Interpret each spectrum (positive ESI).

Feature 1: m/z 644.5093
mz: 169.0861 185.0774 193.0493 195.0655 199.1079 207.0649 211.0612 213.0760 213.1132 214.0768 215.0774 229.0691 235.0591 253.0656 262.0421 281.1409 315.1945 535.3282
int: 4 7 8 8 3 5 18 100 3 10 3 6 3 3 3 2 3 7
ion: - - [C10H9O4+] [C10H11O4+] - [C11H11O4+] - [C10H13O5+] - - - - - - - - - -
Call: Ion formula probably C36H70NO8+. A better scan would help confirm this. Estimated probability 0.69. It comes off at 619 s.

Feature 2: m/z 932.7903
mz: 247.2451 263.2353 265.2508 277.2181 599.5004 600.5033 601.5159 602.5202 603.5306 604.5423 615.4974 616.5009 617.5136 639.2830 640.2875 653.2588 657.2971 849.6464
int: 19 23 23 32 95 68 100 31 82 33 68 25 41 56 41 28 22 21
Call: Ion formula probably C57H106NO8+. It comes off at 604 s.

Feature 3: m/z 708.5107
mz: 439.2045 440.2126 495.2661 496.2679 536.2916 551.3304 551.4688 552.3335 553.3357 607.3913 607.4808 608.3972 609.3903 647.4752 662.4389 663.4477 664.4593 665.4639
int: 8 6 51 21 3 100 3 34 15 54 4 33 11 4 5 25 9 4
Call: Tentative formulas, best first: C44H71NO4P+ 0.09. It comes off at 682 s.

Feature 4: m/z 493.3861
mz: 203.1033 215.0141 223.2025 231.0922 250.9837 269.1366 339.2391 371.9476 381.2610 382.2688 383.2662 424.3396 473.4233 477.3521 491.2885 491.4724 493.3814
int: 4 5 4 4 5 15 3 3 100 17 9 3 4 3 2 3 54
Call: No confident match or formula. It comes off at 628 s.

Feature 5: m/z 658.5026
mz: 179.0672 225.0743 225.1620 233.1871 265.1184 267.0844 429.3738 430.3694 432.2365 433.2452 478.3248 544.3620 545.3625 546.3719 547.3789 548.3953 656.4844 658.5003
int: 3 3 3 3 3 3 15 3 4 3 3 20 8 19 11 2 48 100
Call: Ion formula probably C38H69NNaO6+. This ion alone may not settle the call. It comes off at 627 s.

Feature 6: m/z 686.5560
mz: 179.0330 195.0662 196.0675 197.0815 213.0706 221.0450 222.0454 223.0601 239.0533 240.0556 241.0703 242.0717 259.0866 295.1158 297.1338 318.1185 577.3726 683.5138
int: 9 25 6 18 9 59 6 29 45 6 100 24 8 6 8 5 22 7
ion: [C9H7O4+] - - [C10H13O4+] - [C11H9O5+] - [C11H11O5+] - - [C11H13O6+] - - - [C15H21O6+] - - -
Call: Ion formula probably C39H76NO8+. A better scan would help confirm this. Estimated probability 0.82. It comes off at 659 s.

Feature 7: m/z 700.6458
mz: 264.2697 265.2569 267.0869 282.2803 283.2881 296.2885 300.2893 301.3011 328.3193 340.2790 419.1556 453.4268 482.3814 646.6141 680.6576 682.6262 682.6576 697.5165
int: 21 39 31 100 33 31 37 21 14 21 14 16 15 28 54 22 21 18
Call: Ion formula probably C42H86NO6+. It comes off at 605 s.

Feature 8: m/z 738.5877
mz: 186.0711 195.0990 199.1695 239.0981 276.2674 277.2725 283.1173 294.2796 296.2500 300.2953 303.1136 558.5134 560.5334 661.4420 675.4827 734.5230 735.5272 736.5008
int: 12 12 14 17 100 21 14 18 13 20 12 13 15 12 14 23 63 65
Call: Ion formula probably C43H80NO8+. It comes off at 613 s.

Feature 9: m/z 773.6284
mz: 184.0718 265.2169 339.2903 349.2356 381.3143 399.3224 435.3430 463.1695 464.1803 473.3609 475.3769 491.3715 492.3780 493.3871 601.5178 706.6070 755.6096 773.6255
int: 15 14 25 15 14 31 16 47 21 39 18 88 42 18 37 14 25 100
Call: Ion formula probably C48H85O7+. It comes off at 616 s.

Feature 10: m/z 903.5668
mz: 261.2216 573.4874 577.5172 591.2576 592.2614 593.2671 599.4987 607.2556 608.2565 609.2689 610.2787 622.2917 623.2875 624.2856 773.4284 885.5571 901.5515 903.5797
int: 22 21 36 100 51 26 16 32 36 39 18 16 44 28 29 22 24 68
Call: Ion formula probably C55H75N4O7+. A better scan would help confirm this. It comes off at 664 s.

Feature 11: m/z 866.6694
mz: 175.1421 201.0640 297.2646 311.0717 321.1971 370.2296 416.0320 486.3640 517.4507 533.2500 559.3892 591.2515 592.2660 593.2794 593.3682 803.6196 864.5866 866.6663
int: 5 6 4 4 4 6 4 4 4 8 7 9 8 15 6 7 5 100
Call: Composition C48H93NNaO10+; not identified further. This ion alone may not settle the call. It comes off at 692 s.

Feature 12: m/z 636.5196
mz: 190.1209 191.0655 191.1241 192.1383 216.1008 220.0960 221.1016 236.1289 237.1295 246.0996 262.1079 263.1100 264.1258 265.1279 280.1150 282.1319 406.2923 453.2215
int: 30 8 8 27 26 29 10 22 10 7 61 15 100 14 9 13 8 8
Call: Ion formula probably C38H70NO6+. A better scan would help confirm this. It comes off at 629 s.

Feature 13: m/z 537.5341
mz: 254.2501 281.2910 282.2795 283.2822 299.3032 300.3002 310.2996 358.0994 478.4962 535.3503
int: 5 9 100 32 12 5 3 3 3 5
ion: - - [C18H36NO+] - - - - - - -
Call: Tentatively N-[2-(hexadecanoylamino)ethyl]hexadecanamide, CCCCCCCCCCCCCCCC(=O)NCCNC(=O)CCCCCCCCCCCCCCC or a related isomer (C34H68N2O2, [M+H]+). Likely class: Fatty Acyls. A better scan would help confirm this. Estimated probability 0.59. It comes off at 683 s.
Chance of each structure for C34H68N2O2 [M+H]+: N-[2-(hexadecanoylamino)ethyl]hexadecanamide, CCCCCCCCCCCCCCCC(=O)NCCNC(=O)CCCCCCCCCCCCCCC: 0.59; other: 0.41

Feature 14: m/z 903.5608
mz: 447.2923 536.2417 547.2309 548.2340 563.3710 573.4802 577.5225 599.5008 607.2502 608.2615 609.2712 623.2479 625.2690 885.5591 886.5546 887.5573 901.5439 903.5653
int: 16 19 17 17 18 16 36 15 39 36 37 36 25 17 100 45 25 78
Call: Ion formula probably C55H75N4O7+. A better scan would help confirm this. It comes off at 632 s.

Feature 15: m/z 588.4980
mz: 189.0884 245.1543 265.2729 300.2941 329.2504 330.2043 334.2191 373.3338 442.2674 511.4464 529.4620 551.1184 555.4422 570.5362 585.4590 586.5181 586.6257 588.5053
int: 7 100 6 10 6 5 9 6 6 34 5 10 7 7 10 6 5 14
ion: - [C16H21O2+] - - - - - - - - [C35H61O3+ (C2H5NO lost)] - - - - - - -
Call: Ion formula probably C37H66NO4+. A better scan would help confirm this. Estimated probability 0.80. It comes off at 669 s.

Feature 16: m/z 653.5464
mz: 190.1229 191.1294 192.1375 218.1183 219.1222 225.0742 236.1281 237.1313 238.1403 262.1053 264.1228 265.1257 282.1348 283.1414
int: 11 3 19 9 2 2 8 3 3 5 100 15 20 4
ion: [C12H16NO+] - [C12H18NO+] [C13H16NO2+] - - [C13H18NO3+] - - - [C14H18NO4+] - - -
Call: Ion formula probably C38H73N2O6+. This ion alone may not settle the call. Estimated probability 0.66. It comes off at 631 s.

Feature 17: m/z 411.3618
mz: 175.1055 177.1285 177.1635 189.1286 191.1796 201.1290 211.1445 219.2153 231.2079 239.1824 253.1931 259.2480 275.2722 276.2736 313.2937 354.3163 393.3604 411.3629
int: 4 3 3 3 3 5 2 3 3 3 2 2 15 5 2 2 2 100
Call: Ion formula probably C29H47O+. It comes off at 634 s.

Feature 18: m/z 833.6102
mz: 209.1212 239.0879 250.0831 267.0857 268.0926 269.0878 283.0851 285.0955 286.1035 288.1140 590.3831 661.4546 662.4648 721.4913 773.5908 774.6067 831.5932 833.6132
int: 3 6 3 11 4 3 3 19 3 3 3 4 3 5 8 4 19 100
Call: Losses from the precursor: C2H4O2 to 773.5908. It comes off at 710 s.

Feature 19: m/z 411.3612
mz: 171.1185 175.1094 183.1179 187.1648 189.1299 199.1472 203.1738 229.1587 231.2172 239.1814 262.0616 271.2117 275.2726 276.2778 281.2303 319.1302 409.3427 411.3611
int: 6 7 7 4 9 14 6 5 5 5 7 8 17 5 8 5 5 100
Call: Ion formula probably C29H47O+. It comes off at 633 s.

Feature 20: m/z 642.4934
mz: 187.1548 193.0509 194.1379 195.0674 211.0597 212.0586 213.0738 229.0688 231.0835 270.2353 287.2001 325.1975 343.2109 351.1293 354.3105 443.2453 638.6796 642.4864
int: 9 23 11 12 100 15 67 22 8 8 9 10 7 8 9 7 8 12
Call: Ion formula probably C36H68NO8+. This ion alone may not settle the call. It comes off at 626 s.

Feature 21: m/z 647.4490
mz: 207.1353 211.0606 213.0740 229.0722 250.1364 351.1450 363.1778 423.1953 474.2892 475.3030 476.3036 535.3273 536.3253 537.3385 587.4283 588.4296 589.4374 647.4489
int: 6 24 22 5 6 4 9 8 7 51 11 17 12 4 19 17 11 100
ion: [C11H20NaO2+] [C10H11O5+] [C8H14NaO5+] - - - [C18H28NaO6+] - - [C26H44NaO6+ (C10H20O2 lost)] - - - [C28H50NaO8+ (C8H14 lost)] [C34H60NaO6+ (C2H4O2 lost)] - - [C36H64NaO8+ precursor]
Call: Likely formula C36H64O8 ([M+Na]+, ion C36H64NaO8+). Estimated probability 0.83. It comes off at 624 s.

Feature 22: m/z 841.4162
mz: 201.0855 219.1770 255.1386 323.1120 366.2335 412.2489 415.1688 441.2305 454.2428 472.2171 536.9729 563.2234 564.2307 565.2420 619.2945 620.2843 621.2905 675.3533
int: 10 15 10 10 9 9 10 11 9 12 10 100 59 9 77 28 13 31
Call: Ion formula probably C49H61O12+. A better scan would help confirm this. It comes off at 645 s.

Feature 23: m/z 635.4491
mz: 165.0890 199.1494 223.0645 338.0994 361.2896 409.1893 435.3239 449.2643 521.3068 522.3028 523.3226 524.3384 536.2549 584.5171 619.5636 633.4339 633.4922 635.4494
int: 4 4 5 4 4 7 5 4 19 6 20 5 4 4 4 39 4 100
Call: Ion formula probably C35H64NaO8+. This ion alone may not settle the call. It comes off at 610 s.

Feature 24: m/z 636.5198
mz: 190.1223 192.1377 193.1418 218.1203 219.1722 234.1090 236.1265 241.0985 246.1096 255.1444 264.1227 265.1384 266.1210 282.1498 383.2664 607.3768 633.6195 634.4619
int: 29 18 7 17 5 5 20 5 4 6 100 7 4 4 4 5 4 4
ion: [C12H16NO+] [C12H18NO+] - - - - - - - - [C14H18NO4+] - - - - - - -
Call: Ion formula probably C38H70NO6+. A better scan would help confirm this. Estimated probability 0.76. It comes off at 631 s.

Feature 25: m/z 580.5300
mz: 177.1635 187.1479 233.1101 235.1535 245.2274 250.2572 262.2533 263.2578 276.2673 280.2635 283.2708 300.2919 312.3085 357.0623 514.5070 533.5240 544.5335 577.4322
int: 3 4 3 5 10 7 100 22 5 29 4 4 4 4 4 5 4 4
ion: - - - - - - [C18H32N+] - [C19H34N+] [C18H34NO+] - - - - - - - -
Call: A weak lead: Cer 36:2;O3, C36H69NO4, [M+H]+. Estimated probability 0.57. It comes off at 640 s.

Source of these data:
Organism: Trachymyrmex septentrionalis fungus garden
Instrument: maXis
Study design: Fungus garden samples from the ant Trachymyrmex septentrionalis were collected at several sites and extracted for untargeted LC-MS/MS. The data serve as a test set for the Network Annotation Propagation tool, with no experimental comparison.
Material: fungus garden
Method: C18 reversed phase, ESI, maXis Q-TOF
Extract: dichloromethane/methanol
Title: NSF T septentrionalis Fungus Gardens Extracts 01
